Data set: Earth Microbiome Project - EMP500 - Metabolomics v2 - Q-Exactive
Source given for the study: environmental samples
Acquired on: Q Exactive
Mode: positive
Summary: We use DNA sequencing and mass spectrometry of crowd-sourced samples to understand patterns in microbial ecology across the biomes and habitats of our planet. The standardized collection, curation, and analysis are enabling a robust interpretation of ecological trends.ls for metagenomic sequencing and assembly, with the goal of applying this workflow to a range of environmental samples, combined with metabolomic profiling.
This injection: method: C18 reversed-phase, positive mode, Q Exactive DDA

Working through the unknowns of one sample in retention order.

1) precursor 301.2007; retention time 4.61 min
95.0856 = 100 [C7H11+]
283.1691 = 86
81.0701 = 81 [C6H9+]
109.1012 = 67 [C8H13+ loss of C8H16O5]
145.1011 = 61
201.1636 = 55 [C15H21+ loss of CH8O5]
133.1011 = 54
237.1850 = 52 [C15H25O2+ loss of CH2O2 + H2O]
173.1331 = 51
139.0755 = 50 [C8H11O2+ loss of C8H18O3]
119.0856 = 47 [C9H11+ loss of C7H18O5]
255.1744 = 47
107.0855 = 46 [C8H11+ loss of C8H18O5]
147.0805 = 45 [C10H11O+ loss of C6H18O4]
Tentative composition C16H29O5+.

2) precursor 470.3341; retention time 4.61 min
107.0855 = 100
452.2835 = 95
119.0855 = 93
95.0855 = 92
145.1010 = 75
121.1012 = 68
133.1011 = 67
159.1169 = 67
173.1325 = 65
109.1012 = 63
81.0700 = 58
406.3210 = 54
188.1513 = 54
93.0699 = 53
Ion formula C30H45O4+; adduct and structure open. The selected precursor is its M+1 isotope peak.

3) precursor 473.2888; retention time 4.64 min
217.1225 = 100 [C14H17O2+]
95.0856 = 89 [C7H11+]
413.2719 = 78
107.0855 = 76 [C8H11+]
109.1012 = 71 [C8H13+]
121.1011 = 68
145.1011 = 65
119.0856 = 63 [C9H11+]
133.1012 = 60
159.1169 = 58
173.1326 = 57
81.0700 = 54 [C6H9+]
427.2828 = 51 [C27H39O4+ loss of CH2O2]
135.1169 = 49
Tentative composition C28H41O6+. A better scan would help confirm this.

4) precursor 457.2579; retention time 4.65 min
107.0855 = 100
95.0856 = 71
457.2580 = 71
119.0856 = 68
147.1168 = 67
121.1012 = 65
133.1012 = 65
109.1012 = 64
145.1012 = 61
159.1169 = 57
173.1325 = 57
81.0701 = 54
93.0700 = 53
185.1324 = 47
Formula candidates: C27H37O6+, score 0.68. Under C27H37O6+: assigned ions: 185.1324 C14H17+, 119.0856 C9H11+, 109.1012 C8H13+, 107.0855 C8H11+, 95.0856 C7H11+, 93.0700 C7H9+, 81.0701 C6H9+. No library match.

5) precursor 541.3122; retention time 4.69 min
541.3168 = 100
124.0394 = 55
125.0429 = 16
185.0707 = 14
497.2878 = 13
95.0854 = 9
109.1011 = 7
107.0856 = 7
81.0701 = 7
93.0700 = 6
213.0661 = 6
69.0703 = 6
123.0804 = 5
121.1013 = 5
Tentative composition C30H46NaO7+. Another ion of the same compound would help confirm this.

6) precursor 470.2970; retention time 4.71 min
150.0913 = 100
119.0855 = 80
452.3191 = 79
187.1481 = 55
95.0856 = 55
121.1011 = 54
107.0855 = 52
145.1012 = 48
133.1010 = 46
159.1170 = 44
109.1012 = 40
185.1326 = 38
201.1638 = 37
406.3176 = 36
Small ions: 150.0913 C9H12NO+, 119.0855 C9H11+, 109.1012 C8H13+, 107.0855 C8H11+, 95.0856 C7H11+. No formula scored well. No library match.

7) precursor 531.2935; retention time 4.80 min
485.2893 = 100 [C27H42NaO6+ loss of CH2O2]
531.2931 = 84 [precursor]
107.0856 = 62 [C8H11+]
119.0855 = 53 [C9H11+]
95.0855 = 46 [C7H11+]
93.0700 = 41 [C7H9+]
121.1012 = 39
105.0699 = 35 [C8H9+]
109.0647 = 35 [C7H9O+]
81.0699 = 35 [C6H9+]
133.1010 = 34
109.1013 = 34 [C8H13+]
413.2336 = 33 [C25H33O5+ loss of C3H11NaO3]
161.0966 = 32 [C11H13O+]
Tentative composition C28H44NaO8+.

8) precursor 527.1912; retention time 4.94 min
527.1927 = 100 [precursor]
285.0393 = 56 [C15H9O6+]
287.0551 = 42 [C15H11O6+]
257.0443 = 35 [C14H9O5+]
495.1652 = 16 [C27H27O9+ loss of CH4O]
283.0596 = 13 [C16H11O5+]
483.3447 = 12
93.0701 = 10 [C7H9+]
107.0857 = 8 [C8H11+]
121.1011 = 8
145.1012 = 8
297.0752 = 7 [C17H13O5+]
81.0700 = 7 [C6H9+]
119.0857 = 6 [C9H11+]
Tentative composition C28H31O10+. Another ion of the same compound would help confirm this.

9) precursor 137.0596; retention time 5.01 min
137.0596 = 100 [precursor]
95.0855 = 36
81.0700 = 26 [C6H9+ loss of C2O2]
109.0648 = 12 [C7H9O+ loss of CO]
91.0542 = 10 [C7H7+ loss of CH2O2]
67.0546 = 6 [C5H7+ loss of C3H2O2]
109.1012 = 4
57.0704 = 4
79.0544 = 4 [C6H7+ loss of C2H2O2]
119.0491 = 3 [C8H7O+ loss of H2O]
65.0389 = 3 [C5H5+ loss of C3H4O2]
69.0702 = 2
93.0699 = 2 [C7H9+ loss of CO2]
95.0492 = 1 [C6H7O+ loss of C2H2O]
Ion formula C8H9O2+; adduct and structure open.

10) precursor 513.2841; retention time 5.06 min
467.2796 = 100 [C29H39O5+ loss of CH2O2]
199.1479 = 70 [C15H19+]
187.1481 = 65 [C14H19+]
245.1537 = 59 [C16H21O2+]
201.1637 = 43 [C15H21+]
107.0856 = 42 [C8H11+]
145.1012 = 41
119.0855 = 41 [C9H11+]
95.0856 = 34 [C7H11+]
161.1325 = 33
121.1011 = 30
159.1171 = 30
147.1167 = 28
173.1326 = 27
Tentative composition C30H41O7+.

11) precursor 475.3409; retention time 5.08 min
109.1012 = 100 [C8H13+]
95.0856 = 95 [C7H11+]
81.0701 = 86 [C6H9+]
107.0855 = 84 [C8H11+]
121.1012 = 71
133.1012 = 60
69.0702 = 58 [C5H9+]
457.3375 = 51
93.0700 = 51 [C7H9+]
159.1169 = 50
147.1168 = 47
135.1167 = 47
145.1012 = 46
119.0855 = 45 [C9H11+]
Tentative composition C29H47O5+.

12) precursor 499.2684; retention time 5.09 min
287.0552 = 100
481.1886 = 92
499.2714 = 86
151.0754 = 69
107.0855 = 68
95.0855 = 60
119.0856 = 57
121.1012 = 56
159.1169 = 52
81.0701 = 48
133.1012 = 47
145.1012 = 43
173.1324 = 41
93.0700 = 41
Small ions: 119.0856 C9H11+, 107.0855 C8H11+, 95.0855 C7H11+, 93.0700 C7H9+, 81.0701 C6H9+. No formula scored well. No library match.

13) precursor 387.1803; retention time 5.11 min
105.0699 = 100 [C8H9+]
135.0804 = 64
341.2476 = 49
137.0960 = 20 [C9H13O+]
323.2369 = 16
109.1012 = 12 [C8H13+]
185.1325 = 11 [C14H17+]
95.0855 = 9 [C7H11+]
119.0855 = 9 [C9H11+]
173.1325 = 9
107.0855 = 8 [C8H11+]
145.1012 = 7
201.1638 = 7 [C15H21+ loss of C7H6O6]
175.1482 = 7 [C13H19+]
Tentative composition C22H27O6+.

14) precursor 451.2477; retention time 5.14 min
151.0753 = 100 [C9H11O2+]
451.2490 = 26 [precursor]
107.0855 = 18 [C8H11+]
95.0856 = 16 [C7H11+]
173.0961 = 15 [C12H13O+]
233.1169 = 15 [C14H17O3+]
191.1064 = 15 [C12H15O2+]
121.1011 = 14
145.1011 = 13
119.0855 = 13 [C9H11+]
177.0910 = 13 [C11H13O2+]
133.1011 = 13
159.1167 = 13
187.1116 = 12 [C13H15O+]
Tentative composition C28H35O5+.
Candidates for C28H36O6 [M+H-H2O]+, with the chance of each: 19% 4-Dehydrowithaferin A, CC1=C(CO)C(=O)OC(C(C)C2CCC3C4CC5OC56C(=O)C=CC(=O)C6(C)C4CCC23C)C1; 81% something else

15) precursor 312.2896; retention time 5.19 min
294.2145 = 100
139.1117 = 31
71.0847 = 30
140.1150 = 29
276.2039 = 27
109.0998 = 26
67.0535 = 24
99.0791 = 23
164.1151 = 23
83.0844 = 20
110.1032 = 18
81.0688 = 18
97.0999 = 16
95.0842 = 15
Tentative composition C19H38NO2+.

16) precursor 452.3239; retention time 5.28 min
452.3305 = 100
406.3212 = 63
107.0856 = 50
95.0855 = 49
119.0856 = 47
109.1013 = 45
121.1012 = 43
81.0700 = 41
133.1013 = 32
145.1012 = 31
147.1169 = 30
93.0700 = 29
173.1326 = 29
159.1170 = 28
Ion formula C30H43O3+; adduct and structure open. The selected precursor is its M+1 isotope peak.

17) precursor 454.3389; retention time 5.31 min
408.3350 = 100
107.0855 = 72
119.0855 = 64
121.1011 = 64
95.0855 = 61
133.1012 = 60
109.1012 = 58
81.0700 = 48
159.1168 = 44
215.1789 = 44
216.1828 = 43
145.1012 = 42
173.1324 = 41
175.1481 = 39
Ion C30H45O3+, likely [M+H-H2O]+ of C30H46O4; structure open. The selected precursor is its M+1 isotope peak.

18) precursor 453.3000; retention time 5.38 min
201.1637 = 100 [C15H21+]
95.0855 = 81 [C7H11+]
107.0855 = 79 [C8H11+]
119.0855 = 78 [C9H11+]
189.1637 = 78 [C14H21+]
121.1011 = 72
133.1011 = 66
159.1168 = 64
109.1012 = 63 [C8H13+]
187.1480 = 63 [C14H19+]
175.1481 = 60 [C13H19+]
145.1012 = 57
219.1743 = 55 [C15H23O+]
407.3319 = 45
Tentative composition C29H41O4+.

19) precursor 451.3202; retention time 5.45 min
409.2373 = 100
109.1012 = 43 [C8H13+]
95.0855 = 42 [C7H11+]
145.1012 = 35
119.0855 = 35 [C9H11+]
121.1012 = 35
107.0856 = 34 [C8H11+]
133.1012 = 29
159.1168 = 28
173.1324 = 28
81.0701 = 28 [C6H9+]
93.0699 = 27 [C7H9+]
187.1482 = 25 [C14H19+]
135.1167 = 25
Tentative composition C30H43O3+.

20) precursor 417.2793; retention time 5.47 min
121.1012 = 100
119.0856 = 82 [C9H11+]
133.1012 = 81
201.1274 = 81 [C14H17O+]
107.0856 = 77 [C8H11+]
95.0856 = 69 [C7H11+]
109.1012 = 64 [C8H13+]
183.1168 = 62 [C14H15+]
123.1168 = 62
93.0700 = 59 [C7H9+]
159.1170 = 54
145.1011 = 51
81.0701 = 51 [C6H9+]
105.0699 = 51 [C8H9+]
Tentative composition C29H37O2+.

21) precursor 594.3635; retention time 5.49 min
124.0393 = 100 [C6H6NO2+]
109.1012 = 15 [C8H13+]
95.0855 = 15 [C7H11+]
123.1168 = 12
69.0702 = 11 [C5H9+]
81.0700 = 11 [C6H9+]
291.2682 = 10 [C20H35O+]
83.0857 = 9 [C6H11+]
97.1012 = 8 [C7H13+]
111.1168 = 6 [C8H15+]
57.0704 = 5 [C4H9+]
137.1325 = 5 [C10H17+]
Tentative composition C32H52NO9+.

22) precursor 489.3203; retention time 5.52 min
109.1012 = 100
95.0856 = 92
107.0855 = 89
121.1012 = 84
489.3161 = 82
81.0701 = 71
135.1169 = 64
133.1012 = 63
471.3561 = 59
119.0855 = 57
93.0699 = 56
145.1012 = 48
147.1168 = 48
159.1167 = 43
Formula candidates: C29H45O6+, score 0.53. Under C29H45O6+: fragments: 119.0855 C9H11+, 109.1012 C8H13+, 107.0855 C8H11+, 95.0856 C7H11+, 93.0699 C7H9+, 81.0701 C6H9+. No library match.

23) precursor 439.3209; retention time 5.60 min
298.2458 = 100
439.3217 = 57 [precursor]
95.0856 = 51 [C7H11+]
109.1012 = 46 [C8H13+]
81.0700 = 36 [C6H9+]
107.0855 = 36 [C8H11+]
121.1011 = 32
69.0702 = 29 [C5H9+]
62.0605 = 28
135.1168 = 28
159.1169 = 27
123.1167 = 25
133.1012 = 25
119.0855 = 24 [C9H11+]
Tentative composition C29H43O3+.

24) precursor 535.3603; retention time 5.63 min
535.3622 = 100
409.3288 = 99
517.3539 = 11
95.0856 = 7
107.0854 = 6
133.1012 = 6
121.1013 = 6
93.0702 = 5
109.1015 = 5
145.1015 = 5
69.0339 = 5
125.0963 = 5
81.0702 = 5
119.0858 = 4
Small ions: 109.1015 C8H13+, 107.0854 C8H11+, 95.0856 C7H11+, 93.0702 C7H9+. Formula candidates: C29H52NaO7+, score 0.25. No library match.

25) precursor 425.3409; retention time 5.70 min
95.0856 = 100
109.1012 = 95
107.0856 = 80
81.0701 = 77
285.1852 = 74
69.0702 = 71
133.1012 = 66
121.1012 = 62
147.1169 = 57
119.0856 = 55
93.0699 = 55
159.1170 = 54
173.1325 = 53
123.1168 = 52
Formula candidates: C29H45O2+, score 0.83. Under C29H45O2+: main product ions: 285.1852 C19H25O2+, 119.0856 C9H11+, 109.1012 C8H13+, 107.0856 C8H11+, 95.0856 C7H11+, 93.0699 C7H9+, 81.0701 C6H9+, 69.0702 C5H9+. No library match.

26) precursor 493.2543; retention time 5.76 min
195.0029 = 100 [C3H9NaO6P+]
299.2581 = 36 [C18H35O3+ loss of C3H8NaO6P]
95.0856 = 10 [C7H11+]
57.0704 = 8 [C4H9+]
81.0701 = 8 [C6H9+]
71.0858 = 7 [C5H11+]
109.1012 = 7 [C8H13+]
69.0702 = 6 [C5H9+]
120.0808 = 6
97.1012 = 5 [C7H13+]
176.9922 = 5 [C3H7NaO5P+]
83.0856 = 5 [C6H11+]
85.1013 = 4 [C6H13+]
Likely the lipid LPG 15:0 (C21H43O9P, [M+Na]+).

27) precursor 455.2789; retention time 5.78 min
173.1325 = 100
137.0597 = 52 [C8H9O2+]
171.1169 = 44 [C13H15+]
109.1012 = 26 [C8H13+]
133.1012 = 25
95.0856 = 25 [C7H11+]
151.0754 = 24 [C9H11O2+]
107.0855 = 22 [C8H11+]
121.1012 = 21
119.0856 = 21 [C9H11+]
175.1481 = 20 [C13H19+]
199.1116 = 19 [C14H15O+]
187.1481 = 19 [C14H19+]
159.1169 = 19
Tentative composition C28H39O5+.

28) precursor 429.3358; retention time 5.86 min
95.0855 = 100 [C7H11+]
81.0701 = 95 [C6H9+]
107.0855 = 72 [C8H11+]
109.1011 = 69 [C8H13+]
133.1011 = 68
121.1011 = 61
135.1167 = 60
69.0702 = 59 [C5H9+]
93.0699 = 54 [C7H9+]
147.1168 = 53
83.0856 = 52 [C6H11+]
119.0855 = 50 [C9H11+]
161.1324 = 47
159.1170 = 43
Ion C28H45O3+, likely [M+H]+ of C28H44O3; structure open. A better scan would help confirm this.
Candidates for C28H44O3 [M+H]+, with the chance of each: 20% CC(C)C1=C2C3CCC4C(C)(CCC5C(C)C(O)CCC54C)C3CCC2(CO)CC1=O; 80% something else

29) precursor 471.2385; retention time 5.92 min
439.2116 = 100 [C26H31O6+ loss of CH4O]
81.0337 = 60 [C5H5O+]
95.0492 = 48 [C6H7O+]
95.0856 = 44 [C7H11+]
109.1012 = 37 [C8H13+]
107.0855 = 35 [C8H11+]
151.0754 = 31 [C9H11O2+]
133.1012 = 30
121.1011 = 29
119.0855 = 26 [C9H11+]
83.0493 = 26 [C5H7O+]
105.0699 = 25 [C8H9+]
81.0701 = 24 [C6H9+]
123.0805 = 23
Ion C27H35O7+, likely [M+H]+ of C27H34O7; structure open.
